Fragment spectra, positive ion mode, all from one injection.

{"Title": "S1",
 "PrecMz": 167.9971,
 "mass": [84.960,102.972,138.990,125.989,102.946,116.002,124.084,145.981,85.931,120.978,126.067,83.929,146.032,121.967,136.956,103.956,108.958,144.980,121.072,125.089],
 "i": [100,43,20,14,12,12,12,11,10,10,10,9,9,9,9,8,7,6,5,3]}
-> Reads as inorganic or metal-containing ion. This scan alone may not settle the call. Elutes at 9.0 min.

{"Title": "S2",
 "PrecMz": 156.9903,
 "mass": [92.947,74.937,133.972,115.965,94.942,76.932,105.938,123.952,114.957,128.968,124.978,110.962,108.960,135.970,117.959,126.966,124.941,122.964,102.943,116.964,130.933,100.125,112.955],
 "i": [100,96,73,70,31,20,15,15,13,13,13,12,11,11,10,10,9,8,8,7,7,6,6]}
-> Reads as inorganic or metal-containing ion. Elutes at 8.9 min.

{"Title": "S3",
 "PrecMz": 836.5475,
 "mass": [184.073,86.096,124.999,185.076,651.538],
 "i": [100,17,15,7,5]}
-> Ion C46H79NO10P+, likely [M+H]+ of C46H78NO10P; structure open. Class: Glycerophospholipids. This scan alone may not settle the call. Elutes at 8.6 min.
Peak formulas, by exact mass: 86.096 C5H12N+

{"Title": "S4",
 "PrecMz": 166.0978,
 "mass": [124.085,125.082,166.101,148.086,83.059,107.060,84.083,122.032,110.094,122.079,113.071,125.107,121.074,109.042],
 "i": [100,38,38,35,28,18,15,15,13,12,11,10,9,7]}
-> Ion C8H12N3O+, likely [M+H]+ of C8H11N3O; structure open. This scan alone may not settle the call. Elutes at 8.6 min.
Peak formulas, by exact mass: 83.059 C4H7N2+ loss of C4H5NO; 107.060 C6H7N2+ loss of C2H5NO; 113.071 C5H9N2O+ loss of C3H3N; 124.085 C6H10N3+ loss of C2H2O; 148.086 C8H10N3+ loss of H2O
Structure candidates for C8H11N3O [M+H]+, most likely first: N-(2,5-dimethylpyrimidin-4-yl)acetamide, CC(=O)Nc1nc(C)ncc1C (in silico) 0.06; CC(=O)Nc1cnc(C)nc1C (in silico) 0.03; CC(=O)Nc1nc(C)cnc1C (in silico) 0.03; other 0.88

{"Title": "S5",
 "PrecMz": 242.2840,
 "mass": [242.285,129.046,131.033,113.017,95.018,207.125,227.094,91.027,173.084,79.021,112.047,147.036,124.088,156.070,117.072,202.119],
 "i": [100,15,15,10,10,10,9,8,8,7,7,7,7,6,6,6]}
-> Best ion formula, uncertain: C16H36N+. Elutes at 8.4 min.

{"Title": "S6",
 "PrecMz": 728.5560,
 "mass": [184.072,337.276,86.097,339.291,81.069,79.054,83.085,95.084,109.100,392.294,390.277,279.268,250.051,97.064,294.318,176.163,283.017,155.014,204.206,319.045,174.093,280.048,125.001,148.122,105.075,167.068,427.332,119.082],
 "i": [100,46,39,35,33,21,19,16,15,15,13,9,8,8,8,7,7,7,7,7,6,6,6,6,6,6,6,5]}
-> Best ion formula, uncertain: C41H79NO7P+. Class: Glycerophospholipids. Elutes at 8.6 min.
Peak formulas, by exact mass: 79.054 C6H7+; 81.069 C6H9+; 83.085 C6H11+; 86.097 C5H12N+; 95.084 C7H11+; 97.064 C6H9O+; 109.100 C8H13+; 167.068 C9H11O3+; 176.163 C9H22NO2+; 279.268 C19H35O+; 337.276 C24H35N+•; 339.291 C24H37N+•; 392.294 C27H38NO+; 427.332 C25H48O3P+

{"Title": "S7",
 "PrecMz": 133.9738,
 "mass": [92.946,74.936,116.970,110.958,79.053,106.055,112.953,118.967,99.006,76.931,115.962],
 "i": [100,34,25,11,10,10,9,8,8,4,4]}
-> Reads as inorganic or metal-containing ion. Elutes at 8.8 min.

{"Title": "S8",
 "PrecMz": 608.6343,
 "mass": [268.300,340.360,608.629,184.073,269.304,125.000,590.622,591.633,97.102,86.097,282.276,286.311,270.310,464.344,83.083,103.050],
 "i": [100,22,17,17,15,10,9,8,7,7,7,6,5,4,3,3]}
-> Ion C40H82NO2+, likely [M+H]+ of C40H81NO2; structure open. This scan alone may not settle the call. Elutes at 8.2 min.
Peak formulas, by exact mass: 97.102 C7H13+; 268.300 C18H38N+; 282.276 C18H36NO+; 590.622 C40H80NO+ loss of H2O; 608.629 C40H82NO2+ (precursor)
Structure candidates for C40H81NO2 [M+H]+, most likely first: N-[(2S,3R)-3-hydroxyoctadecan-2-yl]docosanamide, CCCCCCCCCCCCCCCCCCCCCC(=O)NC(C)C(O)CCCCCCCCCCCCCCC 0.20; CCCCCCCCCCCCCCCCCCCCCC(=O)NC(CO)CCCCCCCCCCCCCCCC (in silico) 0.03; other 0.77

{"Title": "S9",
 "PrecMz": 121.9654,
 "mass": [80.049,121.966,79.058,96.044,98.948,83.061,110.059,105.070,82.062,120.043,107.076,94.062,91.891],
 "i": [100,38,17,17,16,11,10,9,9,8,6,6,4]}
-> Reads as inorganic or metal-containing ion. This scan alone may not settle the call. Elutes at 8.2 min.

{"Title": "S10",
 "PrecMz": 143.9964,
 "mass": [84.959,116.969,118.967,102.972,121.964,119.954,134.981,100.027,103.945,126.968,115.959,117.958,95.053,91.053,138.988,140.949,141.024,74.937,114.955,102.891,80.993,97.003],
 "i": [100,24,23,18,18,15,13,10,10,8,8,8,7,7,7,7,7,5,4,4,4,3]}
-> Reads as inorganic or metal-containing ion. This scan alone may not settle the call. Elutes at 9.1 min.

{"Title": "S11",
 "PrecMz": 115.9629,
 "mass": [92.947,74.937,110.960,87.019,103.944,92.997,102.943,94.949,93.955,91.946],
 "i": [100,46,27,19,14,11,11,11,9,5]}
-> Reads as inorganic or metal-containing ion. Elutes at 9.2 min.

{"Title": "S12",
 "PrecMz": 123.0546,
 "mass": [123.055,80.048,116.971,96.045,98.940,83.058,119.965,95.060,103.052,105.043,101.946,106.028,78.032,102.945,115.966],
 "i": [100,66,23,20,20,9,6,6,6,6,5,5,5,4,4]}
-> Ion formula C6H7N2O+; adduct and structure open. This scan alone may not settle the call. Elutes at 8.9 min.

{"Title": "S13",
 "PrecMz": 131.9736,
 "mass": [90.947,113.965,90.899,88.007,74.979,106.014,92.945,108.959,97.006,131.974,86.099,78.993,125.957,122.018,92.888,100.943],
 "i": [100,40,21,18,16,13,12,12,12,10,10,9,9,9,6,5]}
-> Reads as inorganic or metal-containing ion. Elutes at 9.5 min.

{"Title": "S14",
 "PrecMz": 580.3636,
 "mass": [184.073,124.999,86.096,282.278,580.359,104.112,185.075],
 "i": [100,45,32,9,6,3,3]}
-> Ion C28H55NO9P+, likely [M+H]+ of C28H54NO9P; structure open. Class: Glycerophospholipids. This scan alone may not settle the call. Elutes at 8.6 min.
Peak formulas, by exact mass: 86.096 C5H12N+; 282.278 C18H36NO+; 580.359 C28H55NO9P+ (precursor)

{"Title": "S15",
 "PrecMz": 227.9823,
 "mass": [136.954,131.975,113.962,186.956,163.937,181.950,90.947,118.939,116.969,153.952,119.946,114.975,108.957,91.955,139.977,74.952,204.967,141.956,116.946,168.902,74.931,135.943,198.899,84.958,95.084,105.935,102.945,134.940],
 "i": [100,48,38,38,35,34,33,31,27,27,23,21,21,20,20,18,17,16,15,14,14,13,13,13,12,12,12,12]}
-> Reads as inorganic or metal-containing ion. This scan alone may not settle the call. Elutes at 9.5 min.

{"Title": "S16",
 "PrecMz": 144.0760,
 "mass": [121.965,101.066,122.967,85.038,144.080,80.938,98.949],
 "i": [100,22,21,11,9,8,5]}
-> Best ion formula, uncertain: C5H10N3O2+. This scan alone may not settle the call. Some main peaks are unassigned, so the spectrum may be mixed. Elutes at 8.4 min.

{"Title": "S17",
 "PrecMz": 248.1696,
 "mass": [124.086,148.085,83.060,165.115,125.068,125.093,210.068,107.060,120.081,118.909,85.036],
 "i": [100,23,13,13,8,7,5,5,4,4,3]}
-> Ion formula C12H19N6+; adduct and structure open. The selected precursor is its M+1 isotope peak. Elutes at 8.7 min.

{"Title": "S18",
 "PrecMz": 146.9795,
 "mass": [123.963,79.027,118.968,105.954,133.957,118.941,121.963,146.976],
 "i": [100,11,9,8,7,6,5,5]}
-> Reads as inorganic or metal-containing ion. Elutes at 8.5 min.

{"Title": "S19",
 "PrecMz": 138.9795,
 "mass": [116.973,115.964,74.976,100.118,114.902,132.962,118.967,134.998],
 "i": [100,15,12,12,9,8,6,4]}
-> Reads as inorganic or metal-containing ion. Elutes at 8.9 min.

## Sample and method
MS platform: maXis
Run type: pooled QC
Data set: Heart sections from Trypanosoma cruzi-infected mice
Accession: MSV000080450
